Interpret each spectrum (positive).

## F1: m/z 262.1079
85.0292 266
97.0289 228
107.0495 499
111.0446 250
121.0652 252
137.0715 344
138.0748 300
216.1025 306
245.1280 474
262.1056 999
Precursor loses CH2O2 to 216.1025. Low-mass fragments fit 137.0715 C7H9N2O+, 121.0652 C8H9O+, 111.0446 C6H7O2+, 107.0495 C7H7O+, 97.0289 C5H5O2+, 85.0292 C4H5O2+. It comes off at 8.2 min.

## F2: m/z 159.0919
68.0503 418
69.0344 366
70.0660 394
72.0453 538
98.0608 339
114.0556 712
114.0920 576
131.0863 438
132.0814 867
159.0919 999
Ion C10H11N2+, likely [M+H]+ of C10H10N2; structure open. It comes off at 8.1 min.

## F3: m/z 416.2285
70.0659 261 C4H8N+
81.0706 306 C6H9+
84.0816 306 C5H10N+
107.0498 258 C7H7O+
113.0602 173 C6H9O2+
123.1175 406 C9H15+
133.1017 180 C10H13+
145.0499 502 C6H9O4+
202.1079 999 C9H16NO4+
416.2324 819 precursor
Ion C20H34NO8+, likely [M+H]+ of C20H33NO8; structure open. It comes off at 8.3 min.
Structure candidates for C20H33NO8 [M+H]+, most likely first: 0.18 COC(=O)CCC(=O)OC1CC(C)(C)N(CCOC(=O)CCC(=O)O)C(C)(C)C1 (in silico); 0.82 none of these

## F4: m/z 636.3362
72.0815 222 C4H10N+
86.0972 481 C5H12N+
127.0506 250 C5H7N2O2+
155.0450 254 C6H7N2O3+
172.0723 999 C6H10N3O3+
198.0878 77 C8H12N3O3+
243.1095 621
342.1795 422 C14H24N5O5+
455.2643 488 C20H35N6O6+
456.2637 166 C24H34N5O4+
Best ion formula, uncertain: C29H46N7O9+. It comes off at 8.1 min.

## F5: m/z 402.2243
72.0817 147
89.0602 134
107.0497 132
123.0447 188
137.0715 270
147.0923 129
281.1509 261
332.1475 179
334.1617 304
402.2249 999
Precursor loses C5H8 to 334.1617. Low-mass fragments fit 147.0923 C9H11N2+, 137.0715 C7H9N2O+, 123.0447 C7H7O2+, 107.0497 C7H7O+, 89.0602 C4H9O2+. Tentative formulas, best first: C18H32N3O7+, score 0.41. It comes off at 8.2 min.

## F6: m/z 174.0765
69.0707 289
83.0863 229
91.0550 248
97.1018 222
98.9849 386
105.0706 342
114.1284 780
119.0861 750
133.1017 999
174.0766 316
Best ion formula, uncertain: C7H12NO4+. This scan alone may not settle the call. Much of the strong signal is not assigned to this ion. It comes off at 8.2 min.

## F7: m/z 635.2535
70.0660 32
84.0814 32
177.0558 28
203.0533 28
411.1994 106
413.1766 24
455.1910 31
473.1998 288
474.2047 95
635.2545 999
Precursor loses C6H12O6 to 455.1910. Low-mass fragments fit 84.0814 C5H10N+. It comes off at 8.2 min.

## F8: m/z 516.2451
69.0342 240 C4H5O+
72.0815 215
86.0973 461
137.0602 681 C8H9O2+
145.0288 197 C9H5O2+
154.1236 349 C9H16NO+
177.0553 401 C10H9O3+
201.0550 999 C12H9O3+
355.1179 759
362.1826 634 C16H28NO8+
Best ion formula, uncertain: C24H38NO11+. This spectrum alone may not be enough to confirm it. It comes off at 8.2 min.

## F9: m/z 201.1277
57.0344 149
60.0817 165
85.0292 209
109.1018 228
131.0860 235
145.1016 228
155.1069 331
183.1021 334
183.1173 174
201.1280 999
Precursor loses H2O to 183.1173. Low-mass fragments fit 145.1016 C11H13+, 131.0860 C10H11+, 109.1018 C8H13+. It comes off at 8.1 min.

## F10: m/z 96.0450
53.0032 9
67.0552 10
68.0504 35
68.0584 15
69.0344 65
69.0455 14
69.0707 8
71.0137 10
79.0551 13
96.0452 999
Precursor loses HCN to 69.0344, CO to 68.0504. It comes off at 8.2 min.

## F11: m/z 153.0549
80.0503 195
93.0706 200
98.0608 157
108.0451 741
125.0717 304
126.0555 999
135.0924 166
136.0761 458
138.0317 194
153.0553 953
Ion C8H9O3+, likely [M+H]+ of C8H8O3; structure open. Much of the strong signal is not assigned to this ion. It comes off at 8.2 min.

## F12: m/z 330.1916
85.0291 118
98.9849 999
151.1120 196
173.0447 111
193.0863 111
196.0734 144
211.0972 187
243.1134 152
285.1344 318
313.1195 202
Best ion formula, uncertain: C16H28NO6+. Much of the strong signal is not assigned to this ion. It comes off at 8.1 min.

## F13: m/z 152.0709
93.0706 513 C7H9+
107.0863 433
108.0451 693 C6H6NO+
125.0714 734
126.0555 318 C6H8NO2+
134.0606 362 C8H8NO+
135.0557 340
135.0921 411
138.0315 309
152.0710 999 precursor
Ion formula C8H10NO2+; adduct and structure open. May be an in-source fragment. It comes off at 8.1 min.

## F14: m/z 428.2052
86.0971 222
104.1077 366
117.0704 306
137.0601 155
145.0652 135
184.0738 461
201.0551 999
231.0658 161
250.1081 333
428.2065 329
Low-mass fragments fit 145.0652 C10H9O+, 117.0704 C9H9+, 104.1077 C5H14NO+, 86.0971 C5H12N+. It comes off at 8.1 min.

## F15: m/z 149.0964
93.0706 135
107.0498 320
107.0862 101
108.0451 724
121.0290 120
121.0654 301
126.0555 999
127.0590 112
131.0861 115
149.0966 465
Ion formula C10H13O+; adduct and structure open. It comes off at 8.1 min.

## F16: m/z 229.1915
83.0863 63 C6H11+
86.0608 115 C4H8NO+ from *CNC(=O)CC
100.1128 999 C6H14N+
101.1161 88
117.1393 78 C6H17N2+
156.1389 425 C9H18NO+ from *CCCCCCNC(=O)CC
157.1424 58
173.1655 812 C9H21N2O+ from *NCCCCCCNC(=O)CC
174.1691 105
229.1918 451 precursor
Likely N-[6-(propanoylamino)hexyl]propanamide, CCC(=O)NCCCCCCNC(=O)CC (C12H24N2O2, [M+H]+). Class: Carboxylic acids and derivatives. It comes off at 8.1 min.
Structure candidates for C12H24N2O2 [M+H]+, most likely first: 0.72 N-[6-(propanoylamino)hexyl]propanamide, CCC(=O)NCCCCCCNC(=O)CC; 0.28 none of these

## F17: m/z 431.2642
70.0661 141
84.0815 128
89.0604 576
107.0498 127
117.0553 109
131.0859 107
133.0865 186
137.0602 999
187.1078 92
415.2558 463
Low-mass fragments fit 133.0865 C6H13O3+, 131.0859 C10H11+, 117.0553 C5H9O3+, 107.0498 C7H7O+, 89.0604 C4H9O2+, 84.0815 C5H10N+. It comes off at 8.1 min.

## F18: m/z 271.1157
67.0552 94 C5H7+
81.0707 128 C6H9+
99.0812 86 C6H11O+
109.0654 104 C7H9O+
123.0810 68 C8H11O+
125.0966 103 C8H13O+
235.1336 160
239.0710 73
253.1442 177
271.1169 999 precursor
Best ion formula, uncertain: C11H20NaO6+. This spectrum alone may not be enough to confirm it. It comes off at 8.2 min.

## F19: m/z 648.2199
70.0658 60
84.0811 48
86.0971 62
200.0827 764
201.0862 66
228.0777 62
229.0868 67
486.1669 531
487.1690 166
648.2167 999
Low-mass fragments fit 86.0971 C5H12N+, 84.0811 C5H10N+, 70.0658 C4H8N+. It comes off at 8.2 min.

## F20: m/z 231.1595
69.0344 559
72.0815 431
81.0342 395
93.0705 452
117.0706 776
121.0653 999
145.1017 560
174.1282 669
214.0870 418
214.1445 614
Low-mass fragments fit 174.1282 C12H16N+, 72.0815 C4H10N+. It comes off at 8.1 min.

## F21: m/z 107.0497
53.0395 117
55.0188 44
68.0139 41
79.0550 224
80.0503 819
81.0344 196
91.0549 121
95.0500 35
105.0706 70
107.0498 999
Ion formula C7H7O+; adduct and structure open. May be an in-source fragment. It comes off at 8.2 min.

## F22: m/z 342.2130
57.0708 53 C4H9+
85.0292 143 C4H5O2+
89.0605 274 C4H9O2+
101.0968 106 C6H13O+
107.0710 248 C4H11O3+
163.1334 999 C8H19O3+
164.1369 97
166.0870 61 C9H12NO2+
192.0663 55
324.1444 57
[M+NH4]+ of C14H28O8; probably CCCCOCCOCCOC1OC(CO)C(O)C(O)C1O or a near isomer. Class: Organooxygen compounds. It comes off at 8.2 min.
Structure candidates for C14H28O8 [M+NH4]+, most likely first: 0.71 CCCCOCCOCCOC1OC(CO)C(O)C(O)C1O; 0.29 none of these

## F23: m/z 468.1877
85.0290 274 C4H5O2+
107.0496 279 C7H7O+
137.0599 218 C8H9O2+
164.0711 273 C9H10NO2+
165.0701 202 C13H9+
183.0807 274 C13H11O+
211.0759 539 C14H11O2+
239.0710 668 C15H11O3+
271.0973 999 C16H15O4+
272.1007 214
Best ion formula, uncertain: C22H30NO10+. It comes off at 8.2 min.

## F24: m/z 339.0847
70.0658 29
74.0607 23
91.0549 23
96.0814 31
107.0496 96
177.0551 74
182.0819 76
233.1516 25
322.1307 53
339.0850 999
Low-mass fragments fit 107.0496 C7H7O+, 96.0814 C6H10N+, 91.0549 C7H7+, 74.0607 C3H8NO+, 70.0658 C4H8N+. It comes off at 8.2 min.

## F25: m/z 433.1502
107.0498 143 C7H7O+
137.0602 255 C8H9O2+
167.0708 190 C9H11O3+
181.0501 999 C9H9O4+
182.0535 113
193.0866 138 C11H13O3+
221.0815 276 C12H13O4+
403.1401 730 C21H23O8+
404.1434 244
433.1503 119 precursor
Ion C22H25O9+, likely [M+H]+ of C22H24O9; structure open. It comes off at 8.2 min.
Structure candidates for C22H24O9 [M+H]+, most likely first: 0.18 C=C(C(=O)c1cc(OC)c(O)c(OC)c1)C(CO)C(=O)c1cc(OC)c(O)c(OC)c1; 0.09 COc1cc(C2OC(=O)C3C(c4cc(OC)c(O)c(OC)c4)OCC23)cc(OC)c1O (in silico); 0.73 none of these

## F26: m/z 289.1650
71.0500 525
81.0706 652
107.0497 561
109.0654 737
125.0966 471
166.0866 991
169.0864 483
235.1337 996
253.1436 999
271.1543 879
Precursor loses H2O to 271.1543, 2 H2O to 253.1436, 3 H2O to 235.1337. Low-mass fragments fit 125.0966 C8H13O+, 109.0654 C7H9O+, 81.0706 C6H9+. It comes off at 8.1 min.

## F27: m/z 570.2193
131.0497 346 C9H7O+
133.0287 372 C8H5O2+
137.0601 999 C8H9O2+
147.0446 319 C9H7O2+
163.0759 948 C10H11O2+
177.0550 828 C10H9O3+
201.0550 739 C12H9O3+
325.1077 383
355.1182 788
487.1615 415 C25H27O10+
[M+NH4]+ of C26H32O13; a weak lead is COc1cc(C=CC(=O)O)ccc1OC(CO)C(O)c1ccc(OC2OC(CO)C(O)C(O)C2O)c(OC)c1 or something close to it. It comes off at 8.2 min.

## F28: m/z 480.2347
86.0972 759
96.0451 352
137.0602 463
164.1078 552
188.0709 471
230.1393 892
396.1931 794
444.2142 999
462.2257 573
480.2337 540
Precursor loses H2O to 462.2257, 2 H2O to 444.2142. Low-mass fragments fit 164.1078 C10H14NO+, 96.0451 C5H6NO+, 86.0972 C5H12N+. It comes off at 8.2 min.

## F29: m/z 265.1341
80.0504 83 C5H6N+
107.0498 836 C7H7O+
109.0291 150
130.0984 137
132.0814 198 C9H10N+
159.0699 210
159.0921 999 C10H11N2+
160.0962 97
231.1496 84
247.1078 81
Best ion formula, uncertain: C17H17N2O+. It comes off at 8.1 min.

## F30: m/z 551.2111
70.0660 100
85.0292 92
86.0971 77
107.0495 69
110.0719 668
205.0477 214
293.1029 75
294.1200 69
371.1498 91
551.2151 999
Low-mass fragments fit 110.0719 C5H8N3+, 107.0495 C7H7O+, 86.0971 C5H12N+, 85.0292 C4H5O2+. It comes off at 8.2 min.

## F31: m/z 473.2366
70.0658 126 C4H8N+
84.0813 152 C5H10N+
86.0971 266 C5H12N+
107.0497 491 C7H7O+
136.0624 317 C5H6N5+
137.0600 702 C8H9O2+
188.0713 123 C11H10NO2+
429.2141 218
455.1857 141
473.2380 999 precursor
Best ion formula, uncertain: C19H33N6O8+. This spectrum alone may not be enough to confirm it. It comes off at 8.2 min.

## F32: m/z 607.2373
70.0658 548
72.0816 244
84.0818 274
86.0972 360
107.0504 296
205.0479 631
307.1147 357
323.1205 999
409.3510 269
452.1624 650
Low-mass fragments fit 86.0972 C5H12N+, 72.0816 C4H10N+, 70.0658 C4H8N+. It comes off at 8.2 min.

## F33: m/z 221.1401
58.0661 162 C3H8N+
70.0660 999 C4H8N+
95.0611 144 C5H7N2+
112.0876 579 C5H10N3+
119.0498 205 C8H7O+
120.0813 279 C8H10N+
162.0920 322 C10H12NO+
178.1232 150
204.1158 204
221.1407 733 precursor
Best ion formula, uncertain: C11H17N4O+. It comes off at 8.2 min.

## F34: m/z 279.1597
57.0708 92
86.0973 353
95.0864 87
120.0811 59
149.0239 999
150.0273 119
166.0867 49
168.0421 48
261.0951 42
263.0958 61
Low-mass fragments fit 149.0239 C8H5O3+, 120.0811 C8H10N+, 95.0864 C7H11+, 86.0973 C5H12N+. It comes off at 8.2 min.

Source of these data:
Species: Cyrtopodium glutiniferum
Mass spectrometer: Q Exactive Plus
Preparation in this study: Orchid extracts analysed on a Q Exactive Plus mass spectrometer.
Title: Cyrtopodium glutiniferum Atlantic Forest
